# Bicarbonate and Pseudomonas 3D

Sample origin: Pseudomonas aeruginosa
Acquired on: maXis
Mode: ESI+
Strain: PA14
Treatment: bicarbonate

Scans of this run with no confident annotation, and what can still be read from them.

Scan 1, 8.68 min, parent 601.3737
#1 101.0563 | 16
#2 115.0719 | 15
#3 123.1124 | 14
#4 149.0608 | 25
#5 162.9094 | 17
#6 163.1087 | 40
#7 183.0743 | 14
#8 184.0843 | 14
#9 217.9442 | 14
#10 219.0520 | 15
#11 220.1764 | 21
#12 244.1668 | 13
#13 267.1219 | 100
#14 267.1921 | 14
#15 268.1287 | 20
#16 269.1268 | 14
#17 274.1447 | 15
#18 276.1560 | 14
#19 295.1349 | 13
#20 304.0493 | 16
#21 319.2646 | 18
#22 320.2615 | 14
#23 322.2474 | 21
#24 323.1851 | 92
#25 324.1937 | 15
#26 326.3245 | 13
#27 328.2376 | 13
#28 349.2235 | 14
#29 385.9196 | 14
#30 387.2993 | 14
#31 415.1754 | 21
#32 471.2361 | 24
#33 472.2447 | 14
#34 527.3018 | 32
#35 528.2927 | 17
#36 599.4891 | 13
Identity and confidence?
Ion formula probably C35H53O8+.

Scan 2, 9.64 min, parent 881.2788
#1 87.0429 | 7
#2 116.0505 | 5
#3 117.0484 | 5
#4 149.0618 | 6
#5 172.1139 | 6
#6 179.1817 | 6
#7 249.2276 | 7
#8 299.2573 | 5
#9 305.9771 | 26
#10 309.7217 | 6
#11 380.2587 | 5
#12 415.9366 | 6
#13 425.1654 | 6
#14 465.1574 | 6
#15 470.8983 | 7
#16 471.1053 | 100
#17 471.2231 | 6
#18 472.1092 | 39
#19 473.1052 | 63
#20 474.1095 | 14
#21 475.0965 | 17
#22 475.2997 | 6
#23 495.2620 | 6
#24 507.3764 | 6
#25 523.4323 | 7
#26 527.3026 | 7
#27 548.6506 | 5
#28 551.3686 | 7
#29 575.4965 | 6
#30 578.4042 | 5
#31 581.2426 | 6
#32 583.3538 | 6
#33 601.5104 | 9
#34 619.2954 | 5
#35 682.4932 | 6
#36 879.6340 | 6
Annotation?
Small ions: 116.0505 C8H6N+, 87.0429 C4H7O2+. No formula scored well. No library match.

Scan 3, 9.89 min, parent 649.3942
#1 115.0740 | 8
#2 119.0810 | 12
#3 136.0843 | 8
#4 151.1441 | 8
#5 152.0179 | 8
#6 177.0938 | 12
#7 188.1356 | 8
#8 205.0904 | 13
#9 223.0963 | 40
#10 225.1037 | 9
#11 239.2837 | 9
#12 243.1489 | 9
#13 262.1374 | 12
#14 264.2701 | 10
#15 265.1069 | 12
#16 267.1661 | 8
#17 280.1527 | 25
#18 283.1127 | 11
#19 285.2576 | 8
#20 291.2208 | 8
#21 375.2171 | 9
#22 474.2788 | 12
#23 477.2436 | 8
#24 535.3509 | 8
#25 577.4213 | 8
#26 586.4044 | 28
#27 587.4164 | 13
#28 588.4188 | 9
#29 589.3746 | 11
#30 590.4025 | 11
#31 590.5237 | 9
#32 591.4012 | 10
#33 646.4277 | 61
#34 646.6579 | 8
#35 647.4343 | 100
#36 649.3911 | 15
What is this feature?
Neutral losses: C2H4O2 to 589.3746. Small ions: 119.0810 C4H11N2O2+. No formula scored well. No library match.

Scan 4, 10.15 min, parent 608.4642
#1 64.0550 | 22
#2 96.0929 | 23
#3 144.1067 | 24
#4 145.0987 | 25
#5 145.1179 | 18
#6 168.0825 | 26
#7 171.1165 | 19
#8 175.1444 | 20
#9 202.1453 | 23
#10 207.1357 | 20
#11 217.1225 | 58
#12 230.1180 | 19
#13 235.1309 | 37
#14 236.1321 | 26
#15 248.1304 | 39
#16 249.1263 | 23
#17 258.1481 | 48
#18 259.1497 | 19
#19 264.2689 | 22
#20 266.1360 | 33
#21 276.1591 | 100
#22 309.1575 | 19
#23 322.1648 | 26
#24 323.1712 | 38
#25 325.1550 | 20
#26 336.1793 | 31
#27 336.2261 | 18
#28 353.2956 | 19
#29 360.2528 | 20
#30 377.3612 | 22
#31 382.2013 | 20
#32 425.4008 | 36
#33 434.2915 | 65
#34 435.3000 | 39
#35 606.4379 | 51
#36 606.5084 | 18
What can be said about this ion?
Small ions: 171.1165 C13H15+. No formula scored well. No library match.

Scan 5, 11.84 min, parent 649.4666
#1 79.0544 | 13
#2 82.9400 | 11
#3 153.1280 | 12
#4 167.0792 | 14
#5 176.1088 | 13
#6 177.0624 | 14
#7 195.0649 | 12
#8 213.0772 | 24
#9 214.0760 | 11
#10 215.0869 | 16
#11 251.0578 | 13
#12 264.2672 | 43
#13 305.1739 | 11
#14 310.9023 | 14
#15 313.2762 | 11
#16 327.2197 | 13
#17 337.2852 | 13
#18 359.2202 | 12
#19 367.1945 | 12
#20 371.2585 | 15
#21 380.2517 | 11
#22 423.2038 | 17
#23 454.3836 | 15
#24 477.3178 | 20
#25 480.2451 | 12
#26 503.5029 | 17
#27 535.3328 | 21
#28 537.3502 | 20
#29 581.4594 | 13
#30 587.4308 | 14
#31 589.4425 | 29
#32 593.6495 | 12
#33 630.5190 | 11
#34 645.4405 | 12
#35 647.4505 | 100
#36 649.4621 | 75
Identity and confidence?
Neutral losses: C2H4O2 to 589.4425. Small ions: 153.1280 C10H17O+, 79.0544 C6H7+. No formula scored well. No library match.
